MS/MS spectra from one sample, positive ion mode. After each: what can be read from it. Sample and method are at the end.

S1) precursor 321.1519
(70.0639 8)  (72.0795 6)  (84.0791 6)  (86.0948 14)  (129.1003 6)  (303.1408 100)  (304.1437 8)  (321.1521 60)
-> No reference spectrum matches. No confident formula. Precursor loses H2O to 303.1408. Elutes at 97 s.

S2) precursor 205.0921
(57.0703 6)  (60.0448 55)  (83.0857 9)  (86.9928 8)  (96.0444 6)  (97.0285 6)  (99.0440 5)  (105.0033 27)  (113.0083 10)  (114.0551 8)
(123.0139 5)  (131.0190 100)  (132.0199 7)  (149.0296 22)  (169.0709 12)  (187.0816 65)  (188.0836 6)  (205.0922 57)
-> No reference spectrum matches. No confident formula. Precursor loses H2O to 187.0816, 2 H2O to 169.0709, C4H8 to 149.0296. By mass alone: 60.0448 C2H6NO+. Elutes at 73 s.

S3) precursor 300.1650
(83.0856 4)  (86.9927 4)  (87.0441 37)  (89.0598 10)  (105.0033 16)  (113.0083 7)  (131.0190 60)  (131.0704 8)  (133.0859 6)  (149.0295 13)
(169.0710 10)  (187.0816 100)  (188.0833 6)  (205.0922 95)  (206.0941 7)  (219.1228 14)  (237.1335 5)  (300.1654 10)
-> Best ion formula, uncertain: C11H26NO8+. A better scan would help confirm this. Elutes at 69 s.

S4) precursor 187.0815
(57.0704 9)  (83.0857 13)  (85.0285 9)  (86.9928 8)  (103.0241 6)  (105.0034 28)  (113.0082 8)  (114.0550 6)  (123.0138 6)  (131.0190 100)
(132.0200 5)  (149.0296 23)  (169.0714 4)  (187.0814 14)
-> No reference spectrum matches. No confident formula. Precursor loses C4H8 to 131.0190. By mass alone: 114.0550 C5H8NO2+. Elutes at 73 s.

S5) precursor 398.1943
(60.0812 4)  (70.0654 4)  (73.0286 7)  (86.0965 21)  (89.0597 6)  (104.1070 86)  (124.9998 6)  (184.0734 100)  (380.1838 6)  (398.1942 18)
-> Ion C16H33NO8P+, likely [M+H]+ of C16H32NO8P; structure open. Class: Glycerophospholipids. Elutes at 82 s.
Fragment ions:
- m/z 60.0812 C3H10N+
- m/z 70.0654 C4H8N+
- m/z 73.0286 C3H5O2+
- m/z 86.0965 C5H12N+
- m/z 89.0597 C4H9O2+
- m/z 104.1070 C5H14NO+
- m/z 124.9998 C2H6O4P+
- m/z 184.0734 C5H15NO4P+
- m/z 380.1838 C16H31NO7P+ (loss of H2O)
- m/z 398.1942 C16H33NO8P+ precursor
Ranked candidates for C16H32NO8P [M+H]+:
- 0.16 CCCC(=O)OCC(COP(=O)([O-])OCC[N+](C)(C)C)OC(=O)CCC
- 0.07 CCCCCC(=O)OCC(COP(=O)([O-])OCC[N+](C)(C)C)OC(C)=O
- 0.77 something else

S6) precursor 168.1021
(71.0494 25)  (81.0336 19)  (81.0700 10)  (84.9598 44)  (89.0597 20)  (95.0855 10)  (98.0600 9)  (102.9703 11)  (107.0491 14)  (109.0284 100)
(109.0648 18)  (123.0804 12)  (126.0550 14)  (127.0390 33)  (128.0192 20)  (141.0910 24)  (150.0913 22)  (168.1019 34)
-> Best ion formula, uncertain: C9H14NO2+. Elutes at 94 s.
Fragment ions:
- m/z 71.0494 C4H7O+ (loss of C5H7NO)
- m/z 81.0336 C5H5O+ (loss of C4H9NO)
- m/z 81.0700 C6H9+ (loss of C3H5NO2)
- m/z 95.0855 C7H11+ (loss of C2H3NO2)
- m/z 98.0600 C5H8NO+ (loss of C4H6O)
- m/z 107.0491 C7H7O+ (loss of C2H7NO)
- m/z 109.0284 C6H5O2+ (loss of C3H9N)
- m/z 109.0648 C7H9O+ (loss of C2H5NO)
- m/z 123.0804 C8H11O+ (loss of CH3NO)
- m/z 126.0550 C6H8NO2+ (loss of C3H6)
- m/z 141.0910 C8H13O2+ (loss of HCN)
- m/z 150.0913 C9H12NO+ (loss of H2O)
- m/z 168.1019 C9H14NO2+ precursor

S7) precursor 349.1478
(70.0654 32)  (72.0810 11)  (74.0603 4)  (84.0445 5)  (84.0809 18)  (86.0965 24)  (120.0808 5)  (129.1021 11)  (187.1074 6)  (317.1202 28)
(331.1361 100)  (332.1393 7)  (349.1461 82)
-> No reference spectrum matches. Formula candidates: C14H22N4NaO5+ (score 0.12, explains 85%). By mass alone: 120.0808 C8H10N+, 86.0965 C5H12N+, 84.0809 C5H10N+, 72.0810 C4H10N+, 70.0654 C4H8N+. Commonly read as 86.0965 (leucine or isoleucine immonium), 84.0809 (lysine or pipecolate immonium), 70.0654 (proline immonium), though other structures fit. Elutes at 93 s.

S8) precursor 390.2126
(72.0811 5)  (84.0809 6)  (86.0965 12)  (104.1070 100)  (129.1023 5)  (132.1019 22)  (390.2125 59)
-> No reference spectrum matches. No confident formula. By mass alone: 132.1019 C6H14NO2+, 104.1070 C5H14NO+, 86.0965 C5H12N+, 84.0809 C5H10N+, 72.0811 C4H10N+. Commonly read as 104.1070 (choline), though other structures fit. Elutes at 87 s.

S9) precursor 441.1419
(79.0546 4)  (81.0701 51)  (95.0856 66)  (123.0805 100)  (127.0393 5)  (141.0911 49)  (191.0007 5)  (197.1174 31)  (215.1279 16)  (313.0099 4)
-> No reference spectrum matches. No confident formula. By mass alone: 141.0911 C8H13O2+, 123.0805 C8H11O+, 95.0856 C7H11+, 81.0701 C6H9+. Elutes at 69 s.

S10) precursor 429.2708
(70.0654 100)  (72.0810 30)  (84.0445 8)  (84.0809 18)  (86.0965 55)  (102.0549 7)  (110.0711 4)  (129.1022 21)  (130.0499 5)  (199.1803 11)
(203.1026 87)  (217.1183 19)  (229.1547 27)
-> Ion C20H37N4O6+, likely [M+H]+ of C20H36N4O6; structure open. Elutes at 94 s.
Fragment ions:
- m/z 70.0654 C4H8N+
- m/z 72.0810 C4H10N+
- m/z 84.0445 C4H6NO+
- m/z 84.0809 C5H10N+
- m/z 86.0965 C5H12N+
- m/z 102.0549 C4H8NO2+
- m/z 110.0711 C5H8N3+
- m/z 129.1022 C6H13N2O+
- m/z 130.0499 C5H8NO3+
- m/z 199.1803 C11H23N2O+
- m/z 203.1026 C8H15N2O4+
- m/z 217.1183 C9H17N2O4+
- m/z 229.1547 C11H21N2O3+

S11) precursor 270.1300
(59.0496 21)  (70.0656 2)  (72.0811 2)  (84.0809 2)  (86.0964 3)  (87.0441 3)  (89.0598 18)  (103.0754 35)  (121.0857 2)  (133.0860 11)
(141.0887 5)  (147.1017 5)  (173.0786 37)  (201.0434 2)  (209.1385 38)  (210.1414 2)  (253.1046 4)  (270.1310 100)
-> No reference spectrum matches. No confident formula. Precursor loses C5H7NO3 to 141.0887. By mass alone: 147.1017 C7H15O3+, 103.0754 C5H11O2+, 89.0598 C4H9O2+, 87.0441 C4H7O2+, 86.0964 C5H12N+, 70.0656 C4H8N+, 59.0496 C3H7O+. Commonly read as 89.0598 (polyethylene glycol unit), though other structures fit. Elutes at 79 s.

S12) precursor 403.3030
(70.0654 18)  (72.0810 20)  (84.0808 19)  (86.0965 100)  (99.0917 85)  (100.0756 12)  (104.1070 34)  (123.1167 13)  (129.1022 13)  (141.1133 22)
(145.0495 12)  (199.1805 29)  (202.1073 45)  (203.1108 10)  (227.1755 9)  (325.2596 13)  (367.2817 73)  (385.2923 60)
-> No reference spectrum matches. Formula candidates: C18H39N6O4+ (score 0.66, explains 97%). The first would be C18H38N6O4 as [M+H]+. Under C18H39N6O4+: fragments: 385.2923 C18H37N6O3+, 367.2817 C18H35N6O2+, 325.2596 C17H33N4O2+, 227.1755 C12H23N2O2+, 202.1073 C9H16NO4+, 199.1805 C11H23N2O+, 145.0495 C6H9O4+, 141.1133 C6H13N4+, 129.1022 C6H13N2O+, 123.1167 C9H15+, 104.1070 C5H14NO+, 100.0756 C5H10NO+, 99.0917 C5H11N2+, 86.0965 C5H12N+, 84.0808 C5H10N+, 72.0810 C4H10N+, 70.0654 C4H8N+. Precursor loses H2O to 385.2923, 2 H2O to 367.2817. Elutes at 95 s.

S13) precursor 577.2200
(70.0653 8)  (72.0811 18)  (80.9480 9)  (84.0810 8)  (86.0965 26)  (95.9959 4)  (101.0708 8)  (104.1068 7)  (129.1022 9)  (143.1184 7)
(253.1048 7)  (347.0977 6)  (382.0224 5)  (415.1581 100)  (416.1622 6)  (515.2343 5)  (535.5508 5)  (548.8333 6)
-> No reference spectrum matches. No confident formula. By mass alone: 143.1184 C7H15N2O+, 104.1068 C5H14NO+, 101.0708 C4H9N2O+, 86.0965 C5H12N+, 84.0810 C5H10N+, 72.0811 C4H10N+, 70.0653 C4H8N+. Commonly read as 86.0965 (leucine or isoleucine immonium), though other structures fit. Elutes at 78 s.

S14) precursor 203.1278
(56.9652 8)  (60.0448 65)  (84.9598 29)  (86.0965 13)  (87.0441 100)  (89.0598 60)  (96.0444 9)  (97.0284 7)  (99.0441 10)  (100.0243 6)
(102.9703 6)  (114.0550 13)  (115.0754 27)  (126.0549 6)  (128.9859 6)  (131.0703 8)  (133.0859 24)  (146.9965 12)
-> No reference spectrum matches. No confident formula. By mass alone: 131.0703 C6H11O3+, 115.0754 C6H11O2+, 99.0441 C5H7O2+, 89.0598 C4H9O2+, 87.0441 C4H7O2+, 86.0965 C5H12N+. Commonly read as 89.0598 (polyethylene glycol unit), though other structures fit. Elutes at 90 s.

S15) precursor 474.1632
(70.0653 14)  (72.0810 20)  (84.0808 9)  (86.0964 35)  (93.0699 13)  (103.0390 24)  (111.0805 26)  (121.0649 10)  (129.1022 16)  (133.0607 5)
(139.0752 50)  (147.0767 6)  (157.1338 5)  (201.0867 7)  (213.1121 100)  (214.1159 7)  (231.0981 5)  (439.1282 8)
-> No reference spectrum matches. No confident formula. By mass alone: 157.1338 C8H17N2O+, 147.0767 C5H11N2O3+, 121.0649 C8H9O+, 111.0805 C7H11O+, 103.0390 C4H7O3+, 93.0699 C7H9+, 86.0964 C5H12N+, 84.0808 C5H10N+, 72.0810 C4H10N+, 70.0653 C4H8N+. Commonly read as 86.0964 (leucine or isoleucine immonium), though other structures fit. Elutes at 81 s.

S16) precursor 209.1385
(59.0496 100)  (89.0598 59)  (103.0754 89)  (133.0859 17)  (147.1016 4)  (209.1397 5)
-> [M+H]+ of C9H20O5, probably COCCOCCOCCOCCO. Class: Organooxygen compounds. Elutes at 93 s.
Fragment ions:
- m/z 59.0496 C3H7O+
- m/z 89.0598 C4H9O2+
- m/z 103.0754 C5H11O2+
- m/z 147.1016 C7H15O3+ (loss of C2H6O2)
- m/z 209.1397 C9H21O5+ precursor
Ranked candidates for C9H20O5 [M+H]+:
- 0.82 COCCOCCOCCOCCO
- 0.18 something else

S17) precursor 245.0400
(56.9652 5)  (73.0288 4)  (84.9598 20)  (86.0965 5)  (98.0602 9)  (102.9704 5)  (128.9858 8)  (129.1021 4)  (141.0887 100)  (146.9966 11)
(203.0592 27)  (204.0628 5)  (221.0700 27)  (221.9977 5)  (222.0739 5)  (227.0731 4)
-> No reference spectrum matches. No confident formula. Elutes at 70 s.

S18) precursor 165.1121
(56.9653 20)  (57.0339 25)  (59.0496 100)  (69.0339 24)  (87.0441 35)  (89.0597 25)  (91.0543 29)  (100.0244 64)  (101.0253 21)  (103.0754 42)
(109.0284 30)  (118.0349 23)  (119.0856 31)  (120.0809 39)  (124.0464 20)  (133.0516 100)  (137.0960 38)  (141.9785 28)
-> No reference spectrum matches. No confident formula. By mass alone: 120.0809 C8H10N+, 103.0754 C5H11O2+, 89.0597 C4H9O2+, 59.0496 C3H7O+. Commonly read as 120.0809 (phenylalanine immonium), 89.0597 (polyethylene glycol unit), though other structures fit. Elutes at 84 s.

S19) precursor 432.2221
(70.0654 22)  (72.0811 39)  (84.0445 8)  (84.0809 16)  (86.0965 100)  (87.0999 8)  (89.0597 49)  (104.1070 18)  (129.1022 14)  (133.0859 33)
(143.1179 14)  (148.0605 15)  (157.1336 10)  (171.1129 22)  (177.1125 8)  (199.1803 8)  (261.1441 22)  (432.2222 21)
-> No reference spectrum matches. No confident formula. By mass alone: 157.1336 C8H17N2O+, 104.1070 C5H14NO+, 89.0597 C4H9O2+, 86.0965 C5H12N+, 84.0809 C5H10N+, 84.0445 C4H6NO+, 72.0811 C4H10N+, 70.0654 C4H8N+. Commonly read as 104.1070 (choline), 89.0597 (polyethylene glycol unit), 86.0965 (leucine or isoleucine immonium), though other structures fit. Elutes at 94 s.

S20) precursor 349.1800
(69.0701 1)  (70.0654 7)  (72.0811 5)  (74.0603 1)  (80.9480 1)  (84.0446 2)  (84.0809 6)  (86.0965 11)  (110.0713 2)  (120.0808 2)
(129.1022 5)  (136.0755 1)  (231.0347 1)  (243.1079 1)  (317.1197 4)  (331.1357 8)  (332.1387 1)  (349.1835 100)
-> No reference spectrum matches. No confident formula. By mass alone: 129.1022 C6H13N2O+, 120.0808 C8H10N+, 110.0713 C5H8N3+, 86.0965 C5H12N+, 84.0809 C5H10N+, 84.0446 C4H6NO+, 74.0603 C3H8NO+, 72.0811 C4H10N+, 70.0654 C4H8N+, 69.0701 C5H9+. Commonly read as 86.0965 (leucine or isoleucine immonium), 84.0809 (lysine or pipecolate immonium), 84.0446 (glutamate or glutamine fragment), though other structures fit. Elutes at 85 s.

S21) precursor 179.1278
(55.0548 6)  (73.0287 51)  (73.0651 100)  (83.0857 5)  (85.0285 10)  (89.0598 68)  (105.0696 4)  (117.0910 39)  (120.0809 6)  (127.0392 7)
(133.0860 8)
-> Tentatively 2-[2-(2-Ethoxyethoxy)ethoxy]ethanol, CCOCCOCCOCCO or a related isomer (C8H18O4, [M+H]+). Elutes at 89 s.
Fragment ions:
- m/z 55.0548 C4H7+
- m/z 73.0287 C3H5O2+
- m/z 73.0651 C4H9O+
- m/z 83.0857 C6H11+ (loss of C2H8O4)
- m/z 85.0285 C4H5O2+ (loss of C4H14O2)
- m/z 89.0598 C4H9O2+ (loss of C4H10O2)
- m/z 117.0910 C6H13O2+ (loss of C2H6O2)
Ranked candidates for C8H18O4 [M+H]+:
- 0.40 2-[2-(2-Ethoxyethoxy)ethoxy]ethanol, CCOCCOCCOCCO
- 0.60 something else

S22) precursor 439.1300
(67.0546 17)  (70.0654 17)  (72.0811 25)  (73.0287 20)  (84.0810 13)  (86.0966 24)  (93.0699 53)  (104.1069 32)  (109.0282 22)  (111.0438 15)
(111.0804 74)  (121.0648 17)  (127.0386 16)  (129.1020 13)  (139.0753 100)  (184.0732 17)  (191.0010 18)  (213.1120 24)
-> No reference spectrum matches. Formula candidates: C23H20FN2O6+ (score 0.09, explains 100%). By mass alone: 121.0648 C8H9O+, 104.1069 C5H14NO+, 93.0699 C7H9+, 86.0966 C5H12N+, 84.0810 C5H10N+, 73.0287 C3H5O2+, 72.0811 C4H10N+, 70.0654 C4H8N+, 67.0546 C5H7+. Commonly read as 104.1069 (choline), 70.0654 (proline immonium), though other structures fit. Elutes at 80 s.

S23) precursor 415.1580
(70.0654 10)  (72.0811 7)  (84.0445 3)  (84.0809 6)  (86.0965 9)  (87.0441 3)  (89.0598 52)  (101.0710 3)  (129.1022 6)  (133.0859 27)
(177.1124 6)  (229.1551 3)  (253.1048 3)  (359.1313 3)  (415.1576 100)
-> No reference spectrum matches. No confident formula. By mass alone: 101.0710 C4H9N2O+, 89.0598 C4H9O2+, 87.0441 C4H7O2+, 86.0965 C5H12N+, 84.0809 C5H10N+, 84.0445 C4H6NO+, 72.0811 C4H10N+, 70.0654 C4H8N+. Commonly read as 89.0598 (polyethylene glycol unit), 70.0654 (proline immonium), though other structures fit. Elutes at 93 s.

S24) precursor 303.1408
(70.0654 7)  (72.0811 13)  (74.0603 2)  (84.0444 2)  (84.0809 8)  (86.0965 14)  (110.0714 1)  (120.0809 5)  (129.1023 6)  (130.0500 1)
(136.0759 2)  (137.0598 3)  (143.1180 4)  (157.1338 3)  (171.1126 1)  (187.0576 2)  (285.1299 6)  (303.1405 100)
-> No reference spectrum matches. Formula candidates: C10H19N6O5+ (score 0.88, explains 100%). The first would be C10H18N6O5 as [M+H]+. Under C10H19N6O5+: main product ions: 285.1299 C10H17N6O4+, 171.1126 C8H15N2O2+, 157.1338 C8H17N2O+, 143.1180 C7H15N2O+, 130.0500 C5H8NO3+, 129.1023 C6H13N2O+, 110.0714 C5H8N3+, 86.0965 C5H12N+, 84.0809 C5H10N+, 84.0444 C4H6NO+, 74.0603 C3H8NO+, 72.0811 C4H10N+, 70.0654 C4H8N+. Precursor loses H2O to 285.1299. Elutes at 97 s.

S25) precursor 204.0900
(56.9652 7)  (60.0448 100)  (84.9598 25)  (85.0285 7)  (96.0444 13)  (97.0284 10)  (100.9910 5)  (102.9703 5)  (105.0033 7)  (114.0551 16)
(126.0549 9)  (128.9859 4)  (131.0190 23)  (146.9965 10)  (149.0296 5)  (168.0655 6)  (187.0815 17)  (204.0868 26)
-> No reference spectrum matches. No confident formula. By mass alone: 96.0444 C5H6NO+, 60.0448 C2H6NO+. Elutes at 76 s.

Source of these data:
Source given for the study: environmental samples
Mass spectrometer: Q Exactive
Preparation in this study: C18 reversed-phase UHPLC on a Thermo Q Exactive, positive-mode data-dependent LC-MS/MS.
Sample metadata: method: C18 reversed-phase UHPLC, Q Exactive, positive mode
Data set: EMP 500 Metabolomics
